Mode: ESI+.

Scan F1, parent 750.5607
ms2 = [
    (184.0740, 3),
    (266.2866, 3),
    (279.2679, 3),
    (361.2732, 5, "C23H37O3+"),
    (364.2610, 38, "C18H39NO4P+"),
    (369.3511, 3),
    (387.2883, 100, "C25H39O3+"),
    (390.2743, 6),
    (438.2997, 2),
    (510.3023, 5),
    (609.5248, 22),
    (732.5391, 3)
]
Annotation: Best ion formula, uncertain: C40H81NO9P+. Estimated probability 0.73. RT = 7.0 min

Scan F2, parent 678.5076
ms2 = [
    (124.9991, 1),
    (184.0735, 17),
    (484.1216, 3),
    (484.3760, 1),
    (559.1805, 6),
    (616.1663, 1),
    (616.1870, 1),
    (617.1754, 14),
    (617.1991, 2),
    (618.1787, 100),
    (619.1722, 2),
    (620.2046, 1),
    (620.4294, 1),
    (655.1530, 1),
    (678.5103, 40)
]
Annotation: The ion is C36H73NO8P+. Much of the strong signal is not assigned to this ion. RT = 5.3 min

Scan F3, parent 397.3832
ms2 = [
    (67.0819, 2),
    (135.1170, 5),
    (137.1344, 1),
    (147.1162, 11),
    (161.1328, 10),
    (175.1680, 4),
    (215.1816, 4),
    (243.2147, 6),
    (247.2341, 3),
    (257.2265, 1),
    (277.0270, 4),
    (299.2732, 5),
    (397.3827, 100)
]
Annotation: By mass alone: 161.1328 C12H17+, 147.1162 C11H15+, 135.1170 C10H15+. RT = 7.6 min

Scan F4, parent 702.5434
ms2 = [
    (313.2722, 2),
    (314.2691, 2),
    (338.2749, 2),
    (429.0838, 6),
    (561.5230, 100, "C37H69O3+ loss of C2H8NO4P")
]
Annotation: Best ion formula, uncertain: C39H77NO7P+. Likely class: Glycerophospholipids. Estimated probability 0.85. RT = 6.7 min

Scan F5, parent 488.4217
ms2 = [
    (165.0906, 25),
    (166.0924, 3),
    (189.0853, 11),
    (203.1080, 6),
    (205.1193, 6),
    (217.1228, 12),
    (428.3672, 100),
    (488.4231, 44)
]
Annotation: Tentative formulas, best first: C30H54N3O2+ (score 0.25, explains 74%). RT = 7.5 min

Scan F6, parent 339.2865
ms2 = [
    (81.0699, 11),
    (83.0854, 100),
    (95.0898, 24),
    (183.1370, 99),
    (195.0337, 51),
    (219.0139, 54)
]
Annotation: By mass alone: 83.0854 C6H11+, 81.0699 C6H9+. RT = 8.5 min

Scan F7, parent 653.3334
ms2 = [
    (83.0507, 1),
    (147.1183, 1),
    (161.0362, 1),
    (173.0357, 1),
    (227.0469, 4),
    (229.1009, 2),
    (241.0673, 1),
    (259.0158, 1),
    (281.1243, 1, "C12H17N4O4+"),
    (283.1097, 8),
    (283.1326, 1),
    (311.1414, 2),
    (313.1199, 2),
    (335.0488, 1),
    (335.2101, 1),
    (339.1718, 8),
    (353.1806, 1),
    (367.1990, 1),
    (369.1830, 4),
    (383.1987, 1),
    (391.1145, 3, "C21H20NaO6+"),
    (447.1717, 4),
    (509.1906, 2),
    (535.3262, 1),
    (541.2056, 2),
    (542.1396, 1),
    (593.2473, 1),
    (597.2756, 12, "C29H42N4NaO6S+ loss of C4H8"),
    (615.1700, 3),
    (616.1804, 1),
    (617.1719, 1),
    (617.1902, 2),
    (623.3258, 1, "C32H48N4NaO5S+ loss of CH2O"),
    (651.2673, 1),
    (651.3228, 1),
    (653.3379, 100, "C33H50N4NaO6S+ precursor")
]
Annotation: Best ion formula, uncertain: C33H50N4NaO6S+. Estimated probability 0.54. RT = 4.4 min.
Structure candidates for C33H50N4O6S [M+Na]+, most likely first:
- Remikiren, CC(C)(C)S(=O)(=O)CC(Cc1ccccc1)C(=O)NC(Cc1cnc[nH]1)C(=O)NC(CC1CCCCC1)C(O)C(O)C1CC1 41%
- something else 59%

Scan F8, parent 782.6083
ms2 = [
    (184.0732, 30, "C5H15NO4P+"),
    (337.2721, 2),
    (363.2885, 2),
    (391.3197, 2),
    (392.2895, 2),
    (420.3207, 2),
    (641.4523, 2),
    (641.5847, 100, "C43H77O3+ loss of C2H8NO4P"),
    (642.1879, 1),
    (747.6340, 1),
    (780.0748, 2),
    (780.1300, 3)
]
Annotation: Best ion formula, uncertain: C45H85NO7P+. Likely class: Glycerophospholipids. This scan alone may not settle the call. Estimated probability 0.81. RT = 7.9 min

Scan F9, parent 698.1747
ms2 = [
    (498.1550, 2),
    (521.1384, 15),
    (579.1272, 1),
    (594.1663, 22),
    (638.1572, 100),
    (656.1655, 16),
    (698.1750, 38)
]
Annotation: Mass differences fit C2H2O to 656.1655, C2H4O2 to 638.1572. RT = 8.3 min

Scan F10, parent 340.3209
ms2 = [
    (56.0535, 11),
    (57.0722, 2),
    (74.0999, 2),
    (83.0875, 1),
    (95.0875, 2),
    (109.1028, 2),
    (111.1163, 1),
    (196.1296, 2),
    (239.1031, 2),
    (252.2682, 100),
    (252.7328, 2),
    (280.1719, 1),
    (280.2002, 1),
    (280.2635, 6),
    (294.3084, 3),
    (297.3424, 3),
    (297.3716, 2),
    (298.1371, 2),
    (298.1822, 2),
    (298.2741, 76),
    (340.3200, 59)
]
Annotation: Mass differences fit C3H6 to 298.2741. Tentative formulas, best first: C21H42NO2+ (score 0.71, explains 48%). The first would be C21H41NO2 as [M+H]+. Assuming C21H42NO2+: fragment formulas: 298.2741 C18H36NO2+, 280.2635 C18H34NO+, 252.2682 C17H34N+. RT = 5.1 min

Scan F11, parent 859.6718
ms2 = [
    (125.0006, 1, "C2H6O4P+"),
    (184.0726, 15, "C5H15NO4P+"),
    (387.2969, 1),
    (388.2956, 1, "C21H43NO3P+"),
    (599.5163, 2),
    (621.4750, 1, "C36H66N2O4P+"),
    (674.5228, 5),
    (718.4490, 1),
    (777.5219, 1),
    (804.5469, 1),
    (837.5030, 1),
    (859.6632, 100, "C51H92N2O6P+ precursor")
]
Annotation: Best ion formula, uncertain: C51H92N2O6P+. This scan alone may not settle the call. Estimated probability 0.69. RT = 5.5 min

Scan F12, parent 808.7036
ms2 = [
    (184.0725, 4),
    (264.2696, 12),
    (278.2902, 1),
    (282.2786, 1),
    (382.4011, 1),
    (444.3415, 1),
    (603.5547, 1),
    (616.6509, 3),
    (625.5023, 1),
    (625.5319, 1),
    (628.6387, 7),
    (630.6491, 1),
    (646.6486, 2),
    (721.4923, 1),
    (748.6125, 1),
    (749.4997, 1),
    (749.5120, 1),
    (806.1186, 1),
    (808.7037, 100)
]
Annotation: Mass differences fit C6H10O5 to 646.6486, C6H12O6 to 628.6387. RT = 8.6 min

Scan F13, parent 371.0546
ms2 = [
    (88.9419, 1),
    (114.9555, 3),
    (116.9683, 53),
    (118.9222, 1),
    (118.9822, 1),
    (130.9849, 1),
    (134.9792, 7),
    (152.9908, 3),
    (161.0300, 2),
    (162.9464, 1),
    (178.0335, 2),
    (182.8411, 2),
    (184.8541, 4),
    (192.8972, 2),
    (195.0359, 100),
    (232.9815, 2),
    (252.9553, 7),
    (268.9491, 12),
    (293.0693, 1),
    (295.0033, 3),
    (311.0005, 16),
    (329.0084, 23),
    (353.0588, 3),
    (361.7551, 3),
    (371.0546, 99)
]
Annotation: Reads as metal adduct ion. Estimated probability 0.78. RT = 5.3 min

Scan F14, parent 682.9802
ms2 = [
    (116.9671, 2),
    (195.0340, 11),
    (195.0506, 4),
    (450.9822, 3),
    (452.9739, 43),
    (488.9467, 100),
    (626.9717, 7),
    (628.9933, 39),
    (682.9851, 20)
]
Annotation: Reads as inorganic or metal-containing ion. Estimated probability 0.80. RT = 6.0 min

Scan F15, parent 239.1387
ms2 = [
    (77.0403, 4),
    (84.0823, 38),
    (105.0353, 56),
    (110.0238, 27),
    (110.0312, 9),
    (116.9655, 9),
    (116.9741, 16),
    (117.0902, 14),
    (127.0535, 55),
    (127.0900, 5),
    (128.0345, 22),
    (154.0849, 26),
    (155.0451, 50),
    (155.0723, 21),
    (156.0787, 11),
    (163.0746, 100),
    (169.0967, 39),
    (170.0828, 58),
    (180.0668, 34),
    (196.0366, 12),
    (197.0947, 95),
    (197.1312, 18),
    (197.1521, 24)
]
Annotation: By mass alone: 155.0451 C6H7N2O3+, 128.0345 C5H6NO3+, 110.0238 C5H4NO2+. RT = 5.4 min

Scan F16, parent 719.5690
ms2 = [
    (99.0929, 2),
    (184.0733, 42, "C5H15NO4P+"),
    (325.0875, 2),
    (335.0708, 2),
    (367.1016, 5),
    (451.1558, 3),
    (465.3460, 10, "C23H50N2O5P+"),
    (593.2072, 3),
    (603.2024, 3),
    (604.5288, 2),
    (643.2944, 7),
    (659.2555, 8),
    (659.2966, 2),
    (677.2628, 4),
    (678.2629, 2),
    (701.5608, 8, "C39H78N2O6P+ loss of H2O"),
    (717.0215, 2),
    (719.5698, 100, "C39H80N2O7P+ precursor")
]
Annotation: Likely formula C39H79N2O7P ([M+H]+, ion C39H80N2O7P+). Estimated probability 0.85. RT = 4.8 min

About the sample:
Organism listed for the study: Homo sapiens/Rattus norvegicus
Method: QTOF positive mode
Study: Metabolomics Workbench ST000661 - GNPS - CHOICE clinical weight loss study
